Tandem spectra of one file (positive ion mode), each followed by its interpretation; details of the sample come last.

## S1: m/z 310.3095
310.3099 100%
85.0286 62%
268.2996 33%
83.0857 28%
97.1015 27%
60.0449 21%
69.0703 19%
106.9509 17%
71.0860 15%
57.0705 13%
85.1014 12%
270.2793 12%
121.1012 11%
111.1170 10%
Composition C20H40NO+; not identified further. Possibly formed in the source. Retention 7.6 min.
Peak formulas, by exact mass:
- 57.0705: C4H9+
- 60.0449: C2H6NO+
- 69.0703: C5H9+
- 71.0860: C5H11+
- 83.0857: C6H11+
- 85.1014: C6H13+
- 97.1015: C7H13+
- 111.1170: C8H15+ (loss of C12H25NO)
- 121.1012: C9H13+ (loss of C11H27NO)
- 268.2996: C18H38N+ (loss of C2H2O)
- 270.2793: C17H36NO+ (loss of C3H4)
- 310.3099: C20H40NO+ (precursor)

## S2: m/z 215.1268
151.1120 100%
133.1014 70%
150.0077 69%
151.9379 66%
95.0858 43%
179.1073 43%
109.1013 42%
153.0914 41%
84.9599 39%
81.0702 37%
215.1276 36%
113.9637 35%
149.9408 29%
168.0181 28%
Ion C11H19O4+, likely [M+H]+ of C11H18O4; structure open. A better scan would help confirm this. Retention 8.1 min.
Peak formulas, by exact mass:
- 81.0702: C6H9+ (loss of C5H10O4)
- 95.0858: C7H11+ (loss of C4H8O4)
- 109.1013: C8H13+ (loss of C3H6O4)
- 133.1014: C10H13+ (loss of CH6O4)
- 151.1120: C10H15O+ (loss of CH2O2 + H2O)
- 153.0914: C9H13O2+ (loss of C2H6O2)
- 179.1073: C11H15O2+ (loss of 2 H2O)
- 215.1276: C11H19O4+ (precursor)

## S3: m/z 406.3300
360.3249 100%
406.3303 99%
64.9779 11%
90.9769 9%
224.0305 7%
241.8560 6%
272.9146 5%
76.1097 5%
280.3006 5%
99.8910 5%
Best ion formula, uncertain: C23H45NNaO3+. This ion alone may not settle the call. Retention 7.4 min.
Peak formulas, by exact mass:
- 280.3006: C19H38N+ (loss of C4H7NaO3)
- 360.3249: C22H43NNaO+ (loss of CH2O2)
- 406.3303: C23H45NNaO3+ (precursor)

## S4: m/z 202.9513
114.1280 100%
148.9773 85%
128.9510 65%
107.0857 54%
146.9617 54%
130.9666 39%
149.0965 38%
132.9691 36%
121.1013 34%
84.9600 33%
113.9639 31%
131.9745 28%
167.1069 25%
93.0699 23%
Likely inorganic or metal-containing ion. Retention 8.2 min.

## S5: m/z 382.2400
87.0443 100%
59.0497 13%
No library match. No confident formula. Small ions: 87.0443 C4H7O2+, 59.0497 C3H7O+. Retention 7.5 min.

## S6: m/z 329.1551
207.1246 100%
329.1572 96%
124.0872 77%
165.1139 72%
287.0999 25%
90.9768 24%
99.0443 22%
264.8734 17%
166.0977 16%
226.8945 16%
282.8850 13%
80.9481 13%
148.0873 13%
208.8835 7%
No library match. No confident formula. Small ions: 99.0443 C5H7O2+. Retention 7.7 min.

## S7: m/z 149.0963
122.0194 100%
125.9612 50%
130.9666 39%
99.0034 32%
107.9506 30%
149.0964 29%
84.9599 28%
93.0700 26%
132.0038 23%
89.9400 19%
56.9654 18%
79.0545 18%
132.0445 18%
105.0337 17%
Best ion formula, uncertain: C10H13O+. Much of the strong signal is not assigned to this ion. Retention 8.4 min.

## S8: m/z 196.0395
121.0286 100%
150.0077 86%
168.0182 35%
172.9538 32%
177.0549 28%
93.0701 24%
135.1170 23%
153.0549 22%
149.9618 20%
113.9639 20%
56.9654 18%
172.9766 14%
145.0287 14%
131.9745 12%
Likely calcium adduct ion: CaC6H10N3O2+. Retention 8.4 min.

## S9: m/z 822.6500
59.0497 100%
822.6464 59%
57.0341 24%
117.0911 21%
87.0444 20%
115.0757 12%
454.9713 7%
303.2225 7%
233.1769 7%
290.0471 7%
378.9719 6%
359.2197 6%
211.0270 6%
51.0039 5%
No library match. No confident formula. Small ions: 115.0757 C6H11O2+, 87.0444 C4H7O2+, 59.0497 C3H7O+, 57.0341 C3H5O+. Retention 7.5 min.

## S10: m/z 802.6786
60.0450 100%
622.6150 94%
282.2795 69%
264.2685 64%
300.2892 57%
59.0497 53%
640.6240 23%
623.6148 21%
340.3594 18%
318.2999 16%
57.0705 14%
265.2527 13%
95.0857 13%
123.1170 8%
Ion C46H92NO9+, likely [M+H]+ of C46H91NO9; structure open. Retention 7.1 min.
Peak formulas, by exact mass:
- 57.0705: C4H9+
- 59.0497: C3H7O+
- 60.0450: C2H6NO+
- 95.0857: C7H11+
- 123.1170: C9H15+
- 264.2685: C18H34N+
- 265.2527: C18H33O+
- 282.2795: C18H36NO+
- 300.2892: C18H38NO2+
- 318.2999: C18H40NO3+
- 340.3594: C22H46NO+
- 622.6150: C40H80NO3+ (loss of C6H12O6)
- 623.6148: C44H79O+ (loss of C2H13NO8)
- 640.6240: C40H82NO4+ (loss of C6H10O5)

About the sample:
Sample origin: Homo sapiens
Acquired on: Q Exactive
Clinical group: healthy
Material: urine
Extract: methanol
Method: C18 positive ESI, Q Exactive
Title: Amerindians UrbanizationGradient
Keywords: feces, urine, skin, urban
Accession: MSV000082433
